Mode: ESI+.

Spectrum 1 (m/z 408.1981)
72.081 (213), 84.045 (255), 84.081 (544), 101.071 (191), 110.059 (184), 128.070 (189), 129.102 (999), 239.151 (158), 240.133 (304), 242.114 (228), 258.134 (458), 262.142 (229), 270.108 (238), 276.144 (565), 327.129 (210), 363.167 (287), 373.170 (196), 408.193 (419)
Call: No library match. No formula scored well. Neutral losses: C6H10O4 to 262.142. Small ions: 129.102 C6H13N2O+, 101.071 C4H9N2O+, 84.081 C5H10N+, 84.045 C4H6NO+, 72.081 C4H10N+. Commonly read as 84.081 (lysine or pipecolate immonium), 84.045 (glutamate or glutamine fragment), though other structures fit. Observed at 3.4 min. Energy setting: 32.

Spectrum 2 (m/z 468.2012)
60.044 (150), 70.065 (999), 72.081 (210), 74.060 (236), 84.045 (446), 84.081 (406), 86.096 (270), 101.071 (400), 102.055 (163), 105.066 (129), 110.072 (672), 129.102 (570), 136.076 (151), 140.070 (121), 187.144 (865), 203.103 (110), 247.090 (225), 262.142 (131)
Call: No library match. No formula scored well. Small ions: 140.070 C7H10NO2+, 136.076 C8H10NO+, 129.102 C6H13N2O+, 110.072 C5H8N3+, 105.066 C3H9N2O2+, 102.055 C4H8NO2+, 101.071 C4H9N2O+, 86.096 C5H12N+, 84.081 C5H10N+, 84.045 C4H6NO+, 74.060 C3H8NO+, 72.081 C4H10N+, 70.065 C4H8N+, 60.044 C2H6NO+. Commonly read as 136.076 (tyrosine immonium), 110.072 (histidine immonium), 86.096 (leucine or isoleucine immonium), though other structures fit. The spectrum may be mixed. Observed at 3.6 min. Energy setting: 32.

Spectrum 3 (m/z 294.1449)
84.044 (83, C4H6NO+), 86.096 (201, C5H12N+), 120.081 (604, C8H10N+), 130.050 (267, C5H8NO3+), 132.102 (100, C6H14NO2+), 147.077 (461, C5H11N2O3+), 158.118 (87, C8H16NO2+), 182.118 (68, C10H16NO2+), 200.128 (153, C10H18NO3+), 210.112 (113, C11H16NO3+), 212.128 (202, C11H18NO3+), 228.123 (207, C11H18NO4+), 230.139 (449), 246.134 (100), 248.150 (88), 258.134 (446), 276.144 (999), 294.149 (235, C14H20N3O4+ precursor)
Call: Tentatively Phe-Gln, NC(=O)CCC(NC(=O)C(N)Cc1ccccc1)C(=O)O or a related isomer (C14H19N3O4, [M+H]+). Likely class: Carboxylic acids and derivatives. (p = 0.58) The spectrum may be mixed. Observed at 3.2 min. Energy setting: 32.
Chance of each structure for C14H19N3O4 [M+H]+: Phe-Gln, NC(=O)CCC(NC(=O)C(N)Cc1ccccc1)C(=O)O, p=0.58; other, p=0.42

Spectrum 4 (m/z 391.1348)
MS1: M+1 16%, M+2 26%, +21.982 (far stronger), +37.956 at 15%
57.070 (70, C4H9+), 70.065 (109, C4H8N+), 84.044 (111, C4H6NO+), 84.081 (232, C5H10N+), 110.072 (418), 111.075 (56), 113.035 (110, C4H5N2O2+), 129.102 (119, C6H13N2O+), 149.023 (999, C8H5O3+), 149.048 (99), 167.034 (97, C8H7O4+), 264.186 (56), 268.763 (54), 315.700 (75), 337.761 (62)
Call: Likely formula C15H22N2O10 ([M+H]+, ion C15H23N2O10+). A better scan would help confirm this. (p = 0.90). Observed at 3.6 min. Energy setting: 32.

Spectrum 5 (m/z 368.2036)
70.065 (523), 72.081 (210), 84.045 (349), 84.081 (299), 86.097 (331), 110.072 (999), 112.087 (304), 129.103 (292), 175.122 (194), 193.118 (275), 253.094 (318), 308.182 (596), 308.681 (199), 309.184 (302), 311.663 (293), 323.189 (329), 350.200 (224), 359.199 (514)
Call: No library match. No formula scored well. Neutral losses: C2H4O2 to 308.182. Small ions: 112.087 C5H10N3+, 110.072 C5H8N3+, 86.097 C5H12N+, 84.081 C5H10N+, 84.045 C4H6NO+, 72.081 C4H10N+, 70.065 C4H8N+. Commonly read as 110.072 (histidine immonium), 86.097 (leucine or isoleucine immonium), 84.081 (lysine or pipecolate immonium), though other structures fit. Observed at 3.6 min. Energy setting: 32.

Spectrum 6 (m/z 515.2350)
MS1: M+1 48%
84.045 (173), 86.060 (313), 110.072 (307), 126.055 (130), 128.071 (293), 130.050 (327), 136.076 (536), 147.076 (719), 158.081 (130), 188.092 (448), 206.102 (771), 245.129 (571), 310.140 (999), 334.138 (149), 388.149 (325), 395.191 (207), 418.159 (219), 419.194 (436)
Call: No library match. Ranked ion formulas (unconfirmed): C22H35N4O10+ (100% of fragment height). Small ions: 158.081 C7H12NO3+, 147.076 C5H11N2O3+, 136.076 C8H10NO+, 130.050 C5H8NO3+, 128.071 C6H10NO2+, 126.055 C6H8NO2+, 86.060 C4H8NO+, 84.045 C4H6NO+. Commonly read as 136.076 (tyrosine immonium), 84.045 (glutamate or glutamine fragment), though other structures fit. Observed at 3.6 min. Energy setting: 32.

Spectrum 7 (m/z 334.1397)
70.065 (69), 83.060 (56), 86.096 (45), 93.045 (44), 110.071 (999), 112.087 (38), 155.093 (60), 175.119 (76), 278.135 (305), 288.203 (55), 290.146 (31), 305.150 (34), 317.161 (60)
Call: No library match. No formula scored well. Small ions: 155.093 C6H11N4O+, 110.071 C5H8N3+, 83.060 C4H7N2+, 70.065 C4H8N+. Commonly read as 110.071 (histidine immonium), though other structures fit. The spectrum may be mixed. Observed at 3.2 min. Energy setting: 32.

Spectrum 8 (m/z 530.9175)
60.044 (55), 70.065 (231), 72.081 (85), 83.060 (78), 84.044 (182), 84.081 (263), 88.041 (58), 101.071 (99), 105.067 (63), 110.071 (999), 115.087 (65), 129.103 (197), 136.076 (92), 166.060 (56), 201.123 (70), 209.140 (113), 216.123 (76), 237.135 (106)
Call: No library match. No formula scored well. Small ions: 136.076 C8H10NO+, 129.103 C6H13N2O+, 115.087 C5H11N2O+, 110.071 C5H8N3+, 101.071 C4H9N2O+, 84.081 C5H10N+, 84.044 C4H6NO+, 83.060 C4H7N2+, 72.081 C4H10N+, 70.065 C4H8N+, 60.044 C2H6NO+. Commonly read as 110.071 (histidine immonium), 84.081 (lysine or pipecolate immonium), 84.044 (glutamate or glutamine fragment), though other structures fit. The spectrum may be mixed. Observed at 3.6 min. Energy setting: 32.

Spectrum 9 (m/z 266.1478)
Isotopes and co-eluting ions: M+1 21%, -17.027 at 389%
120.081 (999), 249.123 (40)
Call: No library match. Ranked ion formulas (unconfirmed): C11H21N3NaO3+ (87% of fragment height). Observed at 3.2 min. Energy setting: 32.

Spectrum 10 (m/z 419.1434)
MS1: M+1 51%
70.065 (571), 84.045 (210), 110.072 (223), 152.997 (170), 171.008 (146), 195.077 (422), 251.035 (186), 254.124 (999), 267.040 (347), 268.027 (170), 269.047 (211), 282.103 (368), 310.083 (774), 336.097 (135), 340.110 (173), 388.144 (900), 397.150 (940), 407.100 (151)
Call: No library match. No formula scored well. Small ions: 110.072 C5H8N3+, 84.045 C4H6NO+, 70.065 C4H8N+. Commonly read as 110.072 (histidine immonium), 84.045 (glutamate or glutamine fragment), 70.065 (proline immonium), though other structures fit. Observed at 3.4 min. Energy setting: 32.

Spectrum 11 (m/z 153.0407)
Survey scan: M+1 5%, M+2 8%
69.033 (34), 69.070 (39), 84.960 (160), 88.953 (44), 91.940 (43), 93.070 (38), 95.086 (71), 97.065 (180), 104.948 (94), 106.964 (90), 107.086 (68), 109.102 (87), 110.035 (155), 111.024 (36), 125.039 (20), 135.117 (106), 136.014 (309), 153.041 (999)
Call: [M+H]+ of C5H4N4O2; best candidate, uncertain: Oxypurinol, O=c1nc2[nH][nH]cc-2c(=O)[nH]1. Observed at 3.3 min. Energy setting: 32.

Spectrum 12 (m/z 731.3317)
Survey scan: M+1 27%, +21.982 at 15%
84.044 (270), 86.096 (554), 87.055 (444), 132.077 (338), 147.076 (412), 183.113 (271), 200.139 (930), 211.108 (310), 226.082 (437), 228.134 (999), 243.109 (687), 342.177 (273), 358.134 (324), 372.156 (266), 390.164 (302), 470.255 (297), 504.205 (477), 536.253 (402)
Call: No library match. Ranked ion formulas (unconfirmed): C36H51N4O10S+ (96% of fragment height). Small ions: 147.076 C5H11N2O3+, 87.055 C3H7N2O+, 86.096 C5H12N+, 84.044 C4H6NO+. Commonly read as 84.044 (glutamate or glutamine fragment), though other structures fit. Observed at 3.6 min. Energy setting: 32.

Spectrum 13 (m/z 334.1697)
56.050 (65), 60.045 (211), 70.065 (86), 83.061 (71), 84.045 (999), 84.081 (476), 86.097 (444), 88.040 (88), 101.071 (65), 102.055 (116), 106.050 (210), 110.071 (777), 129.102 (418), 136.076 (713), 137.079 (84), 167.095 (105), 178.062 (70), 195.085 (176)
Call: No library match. No formula scored well. Small ions: 136.076 C8H10NO+, 129.102 C6H13N2O+, 110.071 C5H8N3+, 106.050 C3H8NO3+, 102.055 C4H8NO2+, 101.071 C4H9N2O+, 86.097 C5H12N+, 84.081 C5H10N+, 84.045 C4H6NO+, 70.065 C4H8N+, 60.045 C2H6NO+, 56.050 C3H6N+. Commonly read as 136.076 (tyrosine immonium), 110.071 (histidine immonium), 86.097 (leucine or isoleucine immonium), though other structures fit. Observed at 3.5 min. Energy setting: 32.

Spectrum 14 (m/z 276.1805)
60.081 (100, C3H10N+), 69.070 (156, C5H9+), 85.028 (672, C4H5O2+), 86.096 (29, C5H12N+), 97.065 (76, C6H9O+), 115.075 (479, C6H11O2+), 144.102 (44, C7H14NO2+), 199.097 (142, C10H15O4+), 230.139 (82, C11H20NO4+), 258.134 (42), 276.182 (999, C13H26NO5+ precursor)
Call: Likely formula C13H25NO5 ([M+H]+, ion C13H26NO5+). Likely class: Fatty Acyls. (p = 0.91) The spectrum may be mixed. Observed at 3.6 min. Energy setting: 32.

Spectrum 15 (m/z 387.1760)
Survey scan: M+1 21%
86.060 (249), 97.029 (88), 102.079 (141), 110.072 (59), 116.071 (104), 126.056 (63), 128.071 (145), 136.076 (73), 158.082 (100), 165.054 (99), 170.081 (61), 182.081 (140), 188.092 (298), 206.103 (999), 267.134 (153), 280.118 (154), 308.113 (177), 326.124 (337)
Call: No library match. Ranked ion formulas (unconfirmed): C17H27N2O8+ (93% of fragment height). Top candidate: [M+H]+ of C17H26N2O8. If C17H27N2O8+: assigned ions: 326.124 C15H20NO7+, 308.113 C15H18NO6+, 280.118 C14H18NO5+, 267.134 C13H19N2O4+, 206.103 C8H16NO5+, 188.092 C8H14NO4+, 182.081 C9H12NO3+, 170.081 C8H12NO3+, 165.054 C9H9O3+, 158.082 C7H12NO3+, 136.076 C8H10NO+, 128.071 C6H10NO2+, 126.056 C6H8NO2+, 116.071 C5H10NO2+, 97.029 C5H5O2+, 86.060 C4H8NO+. Observed at 3.6 min. Energy setting: 32.

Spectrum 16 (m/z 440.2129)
75.044 (117, C3H7O2+), 84.045 (130, C4H6NO+), 84.081 (102, C5H10N+), 110.071 (309), 129.102 (75), 130.051 (113, C5H8NO3+), 132.102 (78, C6H14NO2+), 136.076 (260, C8H10NO+), 137.079 (163), 147.075 (212), 209.142 (87), 212.130 (104), 230.139 (245, C11H20NO4+), 258.134 (399, C12H20NO5+), 276.144 (999, C12H22NO6+), 311.141 (71), 422.204 (149, C18H32NO10+), 440.214 (150, C18H34NO11+ precursor)
Call: Tentative composition C18H34NO11+. (p = 0.83) The spectrum may be mixed. Observed at 3.5 min. Energy setting: 32.

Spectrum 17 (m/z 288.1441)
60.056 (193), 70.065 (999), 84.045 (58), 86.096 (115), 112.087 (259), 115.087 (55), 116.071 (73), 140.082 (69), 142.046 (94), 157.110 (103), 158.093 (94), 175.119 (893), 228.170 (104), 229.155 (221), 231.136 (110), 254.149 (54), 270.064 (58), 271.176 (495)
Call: Tentative composition C13H22NO6+. This spectrum alone may not be enough to confirm it. The spectrum may be mixed. Observed at 3.2 min. Energy setting: 32.

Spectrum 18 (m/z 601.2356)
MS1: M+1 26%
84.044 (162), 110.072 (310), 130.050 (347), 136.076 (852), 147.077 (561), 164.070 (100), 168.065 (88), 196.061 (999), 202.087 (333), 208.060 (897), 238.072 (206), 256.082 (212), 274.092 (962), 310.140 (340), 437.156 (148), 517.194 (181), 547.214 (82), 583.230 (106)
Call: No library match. Ranked ion formulas (unconfirmed): C25H37N4O13+ (97% of fragment height). Small ions: 168.065 C8H10NO3+, 147.077 C5H11N2O3+, 136.076 C8H10NO+, 130.050 C5H8NO3+, 84.044 C4H6NO+. Commonly read as 136.076 (tyrosine immonium), 84.044 (glutamate or glutamine fragment), though other structures fit. Observed at 3.5 min. Energy setting: 32.

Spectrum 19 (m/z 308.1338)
56.050 (570, C3H6N+), 57.053 (95), 70.065 (292, C4H8N+), 74.060 (839, C3H8NO+), 75.064 (140), 84.044 (999, C4H6NO+), 85.048 (277), 86.096 (432, C5H12N+), 87.100 (99), 102.055 (242, C4H8NO2+), 112.088 (190), 115.088 (107), 226.108 (200, C11H16NO4+), 244.118 (610, C11H18NO5+), 262.129 (375, C11H20NO6+), 272.113 (636, C12H18NO6+), 290.122 (769), 308.133 (364, C12H22NO8+ precursor)
Call: Likely formula C12H21NO8 ([M+H]+, ion C12H22NO8+). (p = 0.86) The spectrum may be mixed. Observed at 3.2 min. Energy setting: 32.
Chance of each structure for C12H21NO8 [M+H]+: CC(C)CC(NC(=O)C1OC(O)C(O)C(O)C1O)C(=O)O (in silico), p=0.05; CC(C)CC(NC(=O)C(O)C(O)C(O)C(O)C=O)C(=O)O (in silico), p=0.05; other, p=0.90

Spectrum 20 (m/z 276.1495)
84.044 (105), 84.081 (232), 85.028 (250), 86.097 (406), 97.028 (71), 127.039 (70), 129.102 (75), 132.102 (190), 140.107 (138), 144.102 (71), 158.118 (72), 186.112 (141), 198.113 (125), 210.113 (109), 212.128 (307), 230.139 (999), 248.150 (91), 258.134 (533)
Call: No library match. No formula scored well. Small ions: 132.102 C6H14NO2+, 129.102 C6H13N2O+, 86.097 C5H12N+, 84.081 C5H10N+. Commonly read as 86.097 (leucine or isoleucine immonium), 84.081 (lysine or pipecolate immonium), though other structures fit. The spectrum may be mixed. Observed at 3.4 min. Energy setting: 32.

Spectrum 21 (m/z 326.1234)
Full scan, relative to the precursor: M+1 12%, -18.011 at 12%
70.065 (213, C4H8N+), 84.045 (167, C4H6NO+), 84.081 (87, C5H10N+), 107.049 (105, C7H7O+), 110.071 (461), 119.050 (109, C8H7O+), 123.044 (221, C7H7O2+), 135.069 (187, C8H9NO+•), 136.076 (229, C8H10NO+), 146.061 (104), 147.045 (126, C9H7O2+), 148.078 (137), 165.055 (338, C9H9O3+), 182.081 (144, C9H12NO3+), 262.108 (112, C14H16NO4+), 280.118 (999, C14H18NO5+), 308.111 (419), 326.125 (595, C15H20NO7+ precursor)
Call: Tentatively N-Fructosyl tyrosine, O=C(O)C(Cc1ccc(O)cc1)NCC1(O)OC(CO)C(O)C1O or a related isomer (C15H21NO8, [M+H-H2O]+). (p = 0.56). Observed at 3.3 min. Energy setting: 32.
Chance of each structure for C15H21NO8 [M+H-H2O]+: N-Fructosyl tyrosine, O=C(O)C(Cc1ccc(O)cc1)NCC1(O)OC(CO)C(O)C1O, p=0.23; O=C(O)C(Cc1ccc(O)cc1)NCC(=O)C(O)C(O)C(O)CO, p=0.11; O=C(O)C(Cc1ccc(O)cc1)NC1(CO)OC(CO)C(O)C1O, p=0.08; N-(1-deoxy-fructopyranos-1-yl)-tyrosine betaine, O=C(O)C(Cc1ccc(O)cc1)NCC1(O)OCC(O)C(O)C1O, p=0.06; other, p=0.52

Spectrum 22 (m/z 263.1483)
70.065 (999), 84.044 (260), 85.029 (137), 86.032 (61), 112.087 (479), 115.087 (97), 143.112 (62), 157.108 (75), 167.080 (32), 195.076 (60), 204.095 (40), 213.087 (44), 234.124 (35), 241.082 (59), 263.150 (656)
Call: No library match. No formula scored well. Small ions: 157.108 C6H13N4O+, 115.087 C5H11N2O+, 112.087 C5H10N3+, 85.029 C4H5O2+, 84.044 C4H6NO+, 70.065 C4H8N+. Commonly read as 84.044 (glutamate or glutamine fragment), 70.065 (proline immonium), though other structures fit. Observed at 3.3 min. Energy setting: 32.

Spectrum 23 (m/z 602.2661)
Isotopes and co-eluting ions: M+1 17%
75.044 (80, C3H7O2+), 85.029 (43, C4H5O2+), 86.097 (85, C5H12N+), 97.029 (40, C5H5O2+), 110.072 (62), 132.102 (120, C6H14NO2+), 144.104 (40), 164.108 (85, C10H14NO+), 210.112 (425, C11H16NO3+), 212.128 (94, C11H18NO3+), 230.138 (266, C11H20NO4+), 248.151 (65), 258.134 (421, C12H20NO5+), 276.075 (44), 276.144 (999, C12H22NO6+), 392.188 (58), 438.197 (685, C18H32NO11+), 584.252 (102)
Call: Likely formula C24H43NO16 ([M+H]+, ion C24H44NO16+). (p = 0.80). Observed at 3.1 min. Energy setting: 32.

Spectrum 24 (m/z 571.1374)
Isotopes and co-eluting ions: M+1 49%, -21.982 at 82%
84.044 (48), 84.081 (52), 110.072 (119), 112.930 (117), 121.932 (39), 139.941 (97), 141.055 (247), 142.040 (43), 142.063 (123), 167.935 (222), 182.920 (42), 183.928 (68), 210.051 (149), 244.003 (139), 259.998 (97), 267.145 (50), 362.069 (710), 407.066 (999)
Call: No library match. No formula scored well. Small ions: 141.055 C7H9O3+, 110.072 C5H8N3+, 84.081 C5H10N+. Observed at 3.4 min. Energy setting: 32.

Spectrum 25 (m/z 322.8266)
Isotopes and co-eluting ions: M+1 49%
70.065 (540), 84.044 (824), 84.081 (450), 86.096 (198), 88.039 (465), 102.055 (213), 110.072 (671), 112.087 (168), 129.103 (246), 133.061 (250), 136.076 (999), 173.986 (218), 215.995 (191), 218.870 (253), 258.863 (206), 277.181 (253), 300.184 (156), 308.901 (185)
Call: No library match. No formula scored well. Small ions: 112.087 C5H10N3+, 110.072 C5H8N3+, 102.055 C4H8NO2+, 88.039 C3H6NO2+, 86.096 C5H12N+, 84.081 C5H10N+, 84.044 C4H6NO+, 70.065 C4H8N+. Commonly read as 110.072 (histidine immonium), 86.096 (leucine or isoleucine immonium), 84.081 (lysine or pipecolate immonium), though other structures fit. Observed at 3.4 min. Energy setting: 32.

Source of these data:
Organism or sample type: Homo sapiens
Acquired on: Thermo Q Exactive HF-X Orbitrap
This injection: material: seminal plasma; clinical group: low semen quality; birth outcome: Not-live birth; chromatography: Reversed phase; Acquity UPLC HSS T3 C18 (100 x 2.1mm, 1.8um); seminal quality: LSQ
Study: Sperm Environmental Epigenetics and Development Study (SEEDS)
